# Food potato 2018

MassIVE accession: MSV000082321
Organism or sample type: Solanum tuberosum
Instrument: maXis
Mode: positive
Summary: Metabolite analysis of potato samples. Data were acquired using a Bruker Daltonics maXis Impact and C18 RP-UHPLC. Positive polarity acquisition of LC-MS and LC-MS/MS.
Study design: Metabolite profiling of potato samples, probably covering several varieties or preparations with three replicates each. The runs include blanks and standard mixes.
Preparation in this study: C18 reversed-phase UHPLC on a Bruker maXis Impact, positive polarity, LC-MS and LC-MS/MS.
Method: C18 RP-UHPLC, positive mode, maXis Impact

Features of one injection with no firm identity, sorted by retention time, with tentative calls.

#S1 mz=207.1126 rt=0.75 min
207.113 | 100 <C11H15N2O2+ precursor>
178.048 | 68
161.107 | 42 <C10H13N2+>
133.076 | 36 <C8H9N2+>
179.119 | 27
134.083 | 21
160.038 | 18
135.092 | 16 <C8H11N2+>
147.091 | 16 <C9H11N2+>
146.061 | 15 <C9H8NO+>
121.077 | 14
125.046 | 13
163.122 | 12 <C10H15N2+>
146.093 | 12
ID: C11H15N2O2+; most likely C11H14N2O2 as [M+H]+. No structure assigned.

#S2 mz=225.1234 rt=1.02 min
161.107 | 100 <C10H13N2+>
147.091 | 28 <C9H11N2+>
114.091 | 27 <C6H12NO+>
207.112 | 20 <C11H15N2O2+>
166.086 | 18 <C9H12NO2+>
189.100 | 12
137.106 | 12 <C8H13N2+>
146.084 | 11
133.077 | 11
165.103 | 11
135.090 | 11
159.094 | 10
162.111 | 10
148.075 | 10 <C9H10NO+>
ID: C11H17N2O3+; most likely C11H16N2O3 as [M+H]+. No structure assigned.

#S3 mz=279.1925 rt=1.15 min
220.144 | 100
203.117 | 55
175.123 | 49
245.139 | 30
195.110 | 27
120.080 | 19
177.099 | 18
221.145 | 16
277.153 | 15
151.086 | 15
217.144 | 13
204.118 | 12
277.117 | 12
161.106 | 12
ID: Formula: undetermined. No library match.

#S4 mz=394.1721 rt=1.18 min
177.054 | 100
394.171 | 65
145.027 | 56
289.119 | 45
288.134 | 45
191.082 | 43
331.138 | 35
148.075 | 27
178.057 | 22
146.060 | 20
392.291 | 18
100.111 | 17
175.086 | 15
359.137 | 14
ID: Losses from the precursor: H2O + NH3 to 359.137. Low-mass fragments fit 100.111 C6H14N+. Formula: undetermined. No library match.

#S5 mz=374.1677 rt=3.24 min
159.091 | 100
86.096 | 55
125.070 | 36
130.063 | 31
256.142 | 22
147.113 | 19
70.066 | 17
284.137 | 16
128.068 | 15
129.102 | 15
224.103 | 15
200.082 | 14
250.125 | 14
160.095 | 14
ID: Low-mass fragments fit 86.096 C5H12N+, 70.066 C4H8N+. Formula: undetermined. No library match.

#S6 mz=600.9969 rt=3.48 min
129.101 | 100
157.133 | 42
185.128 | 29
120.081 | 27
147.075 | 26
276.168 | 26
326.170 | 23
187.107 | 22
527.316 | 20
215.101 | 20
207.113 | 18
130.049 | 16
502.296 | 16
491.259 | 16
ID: Low-mass fragments fit 147.075 C5H11N2O3+, 130.049 C5H8NO3+, 120.081 C8H10N+. Formula: undetermined. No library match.

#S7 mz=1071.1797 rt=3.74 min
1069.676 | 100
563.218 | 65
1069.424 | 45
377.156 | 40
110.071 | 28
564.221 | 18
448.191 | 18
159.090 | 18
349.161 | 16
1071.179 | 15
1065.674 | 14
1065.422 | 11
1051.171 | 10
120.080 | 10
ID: Losses from the precursor: HF to 1051.171. Low-mass fragments fit 120.080 C8H10N+. Formula: undetermined. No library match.

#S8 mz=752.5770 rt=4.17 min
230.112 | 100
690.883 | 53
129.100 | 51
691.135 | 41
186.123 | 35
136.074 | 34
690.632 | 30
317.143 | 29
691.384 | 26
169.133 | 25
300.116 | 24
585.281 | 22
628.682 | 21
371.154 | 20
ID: Formula: undetermined. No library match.

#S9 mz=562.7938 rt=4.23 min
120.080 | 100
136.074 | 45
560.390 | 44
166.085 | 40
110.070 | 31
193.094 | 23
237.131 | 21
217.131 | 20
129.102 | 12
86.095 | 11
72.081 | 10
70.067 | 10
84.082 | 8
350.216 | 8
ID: Low-mass fragments fit 120.080 C8H10N+, 86.095 C5H12N+, 84.082 C5H10N+, 72.081 C4H10N+. Formula: undetermined. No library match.

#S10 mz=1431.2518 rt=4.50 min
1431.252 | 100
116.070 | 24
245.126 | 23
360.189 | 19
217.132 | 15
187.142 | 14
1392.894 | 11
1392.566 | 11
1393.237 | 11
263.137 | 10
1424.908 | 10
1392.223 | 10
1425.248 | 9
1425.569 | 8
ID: Low-mass fragments fit 116.070 C5H10NO2+. Formula: undetermined. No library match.

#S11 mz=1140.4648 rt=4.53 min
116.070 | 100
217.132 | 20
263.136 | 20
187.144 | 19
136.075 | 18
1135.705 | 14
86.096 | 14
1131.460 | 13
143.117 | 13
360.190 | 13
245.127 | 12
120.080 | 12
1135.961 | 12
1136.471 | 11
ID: Low-mass fragments fit 116.070 C5H10NO2+, 86.096 C5H12N+. Formula: undetermined. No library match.

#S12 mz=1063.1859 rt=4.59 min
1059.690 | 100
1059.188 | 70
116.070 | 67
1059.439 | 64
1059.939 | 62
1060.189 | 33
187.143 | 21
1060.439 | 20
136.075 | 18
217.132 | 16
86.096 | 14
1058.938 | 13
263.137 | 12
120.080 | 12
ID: Low-mass fragments fit 116.070 C5H10NO2+, 86.096 C5H12N+. Formula: undetermined. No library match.

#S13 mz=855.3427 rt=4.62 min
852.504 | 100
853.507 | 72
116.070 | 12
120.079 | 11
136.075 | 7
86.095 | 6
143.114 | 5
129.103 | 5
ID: Low-mass fragments fit 116.070 C5H10NO2+, 86.095 C5H12N+. Formula: undetermined. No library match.

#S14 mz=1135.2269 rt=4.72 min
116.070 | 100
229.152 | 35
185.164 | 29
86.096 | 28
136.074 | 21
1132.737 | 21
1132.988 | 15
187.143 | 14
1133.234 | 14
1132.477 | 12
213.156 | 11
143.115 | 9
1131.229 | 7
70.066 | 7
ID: Low-mass fragments fit 116.070 C5H10NO2+, 86.096 C5H12N+, 70.066 C4H8N+. Formula: undetermined. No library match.

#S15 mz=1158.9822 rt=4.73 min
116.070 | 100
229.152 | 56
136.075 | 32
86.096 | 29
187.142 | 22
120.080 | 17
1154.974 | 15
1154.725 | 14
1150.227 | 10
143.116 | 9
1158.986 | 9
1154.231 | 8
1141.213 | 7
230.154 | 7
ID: Low-mass fragments fit 116.070 C5H10NO2+, 86.096 C5H12N+. Formula: undetermined. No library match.

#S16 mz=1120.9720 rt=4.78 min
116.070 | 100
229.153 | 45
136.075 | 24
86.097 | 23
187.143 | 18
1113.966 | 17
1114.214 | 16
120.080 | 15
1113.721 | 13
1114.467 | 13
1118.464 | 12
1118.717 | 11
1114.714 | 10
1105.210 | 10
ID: Low-mass fragments fit 116.070 C5H10NO2+, 86.097 C5H12N+. Formula: undetermined. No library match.
